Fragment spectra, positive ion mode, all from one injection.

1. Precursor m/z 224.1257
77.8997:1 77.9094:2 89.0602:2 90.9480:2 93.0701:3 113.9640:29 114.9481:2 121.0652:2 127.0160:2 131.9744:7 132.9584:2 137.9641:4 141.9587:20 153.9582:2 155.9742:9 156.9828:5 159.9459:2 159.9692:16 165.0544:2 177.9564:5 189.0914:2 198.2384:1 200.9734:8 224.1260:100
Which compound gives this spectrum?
Composition C10H19NNaO3+; not identified further. This ion alone may not settle the call. Eluted at 5.3 min.

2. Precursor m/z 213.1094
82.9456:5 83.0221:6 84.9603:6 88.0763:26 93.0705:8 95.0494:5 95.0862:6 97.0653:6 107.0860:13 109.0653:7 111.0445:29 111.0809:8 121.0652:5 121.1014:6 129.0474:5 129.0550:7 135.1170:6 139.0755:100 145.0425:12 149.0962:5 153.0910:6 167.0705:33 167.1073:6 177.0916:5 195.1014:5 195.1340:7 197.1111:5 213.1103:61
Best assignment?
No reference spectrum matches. No confident formula. Eluted at 5.1 min.

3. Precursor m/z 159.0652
81.0705:1 85.0290:100[C4H5O2+ loss of C3H6O2] 85.0654:1 88.9691:2 90.9483:2 90.9772:17 95.0135:1 99.0808:2 101.0601:1 103.0393:2 107.9509:2 113.0236:8[C5H5O3+ loss of C2H6O] 113.0601:6[C6H9O2+ loss of CH2O2] 123.1172:2 125.9614:1 128.9509:11 131.0341:12[C5H7O4+ loss of C2H4] 131.0708:1 135.9456:6 146.9615:4 153.9562:2 159.0659:4[precursor]
Identity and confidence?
Likely formula C7H10O4 ([M+H]+, ion C7H11O4+). Confidence 0.86. Eluted at 5.0 min.

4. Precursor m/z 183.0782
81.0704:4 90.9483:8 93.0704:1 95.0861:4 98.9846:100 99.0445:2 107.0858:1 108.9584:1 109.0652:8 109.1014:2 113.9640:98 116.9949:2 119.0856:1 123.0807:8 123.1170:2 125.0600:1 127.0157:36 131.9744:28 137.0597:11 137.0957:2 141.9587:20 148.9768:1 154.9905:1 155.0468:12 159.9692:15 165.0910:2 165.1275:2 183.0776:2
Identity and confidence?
Composition C6H16O4P+; not identified further. This scan alone may not settle the call. Some main peaks are unassigned, so the spectrum may be mixed. Eluted at 5.3 min.

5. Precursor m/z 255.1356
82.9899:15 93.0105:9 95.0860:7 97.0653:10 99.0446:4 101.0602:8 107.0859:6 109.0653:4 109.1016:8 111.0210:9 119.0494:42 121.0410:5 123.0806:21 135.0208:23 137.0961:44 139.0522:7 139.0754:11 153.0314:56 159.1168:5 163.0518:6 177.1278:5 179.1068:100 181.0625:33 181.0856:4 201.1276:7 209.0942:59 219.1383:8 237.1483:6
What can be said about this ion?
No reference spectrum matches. Formula candidates: C15H20NaO2+ (score 0.11, explains 94%). Losses from the precursor: C2H6O to 209.0942. Small ions: 137.0961 C9H13O+, 123.0806 C8H11O+, 109.1016 C8H13+, 107.0859 C8H11+, 101.0602 C5H9O2+, 97.0653 C6H9O+, 95.0860 C7H11+. Eluted at 5.2 min.

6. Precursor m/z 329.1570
80.0239:3 91.9502:1 95.0474:3[C4H8NaO+] 97.0655:3[C6H9O+] 101.0599:1[C5H9O2+] 104.1307:1 109.0654:2[C7H9O+] 121.0639:1 123.0420:12[C5H8NaO2+] 123.0503:2 123.0810:3[C8H11O+] 125.0211:3[C4H6NaO3+] 136.0490:2 137.0575:13[C6H10NaO2+ loss of C8H16O5] 138.0654:4 139.0738:3[C6H12NaO2+ loss of C8H14O5] 165.0526:5[C7H10NaO3+ loss of C7H16O4] 181.0837:5[C8H14NaO3+ loss of C6H12O4] 183.0629:24[C7H12NaO4+ loss of C7H14O3] 197.0786:9[C8H14NaO4+ loss of C6H12O3] 197.1147:5[C9H18NaO3+ loss of C5H8O4] 213.1110:2[C9H18NaO4+ loss of C5H8O3] 237.1105:2[C11H18NaO4+ loss of C3H8O3] 239.0901:4[C10H16NaO5+ loss of C4H10O2] 240.0001:1 255.1203:27[C11H20NaO5+ loss of C3H6O2] 311.1104:2 329.1571:100[precursor]
Annotation?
Likely formula C14H26O7 ([M+Na]+, ion C14H26NaO7+). Confidence 0.81. Eluted at 5.3 min.

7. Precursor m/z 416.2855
77.8972:4 77.9021:9 87.0444:9[C4H7O2+] 89.0603:100[C4H9O2+] 101.0602:5[C5H9O2+] 103.0755:8[C5H11O2+] 111.0447:8[C6H7O2+] 117.0912:93[C6H13O2+] 129.0549:9[C6H9O3+] 133.0860:77[C6H13O3+] 161.1175:21[C8H17O3+] 177.1127:16[C8H17O4+] 221.1390:7[C10H21O5+ loss of C8H21NO4] 307.0556:4 399.2589:23
Best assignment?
Likely 3,6,9,12,15,18,21,24-octaoxahexacosan-1-ol, CCOCCOCCOCCOCCOCCOCCOCCOCCO (C18H38O9, [M+NH4]+). Confidence 0.71. Eluted at 4.7 min.
Ranked candidates for C18H38O9 [M+NH4]+: 3,6,9,12,15,18,21,24-octaoxahexacosan-1-ol, CCOCCOCCOCCOCCOCCOCCOCCOCCO (0.71); other (0.29)

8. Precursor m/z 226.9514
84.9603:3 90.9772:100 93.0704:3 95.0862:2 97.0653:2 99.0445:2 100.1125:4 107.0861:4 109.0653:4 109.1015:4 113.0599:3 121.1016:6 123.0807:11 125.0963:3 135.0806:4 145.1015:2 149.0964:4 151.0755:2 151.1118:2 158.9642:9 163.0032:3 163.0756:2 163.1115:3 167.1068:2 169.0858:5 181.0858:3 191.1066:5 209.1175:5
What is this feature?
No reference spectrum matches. No confident formula. Eluted at 4.9 min.

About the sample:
Acquired on: Q Exactive
Study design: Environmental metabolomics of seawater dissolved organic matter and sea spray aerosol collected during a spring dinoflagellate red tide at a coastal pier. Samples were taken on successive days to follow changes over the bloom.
This injection: method: positive mode; run type: blank
Project: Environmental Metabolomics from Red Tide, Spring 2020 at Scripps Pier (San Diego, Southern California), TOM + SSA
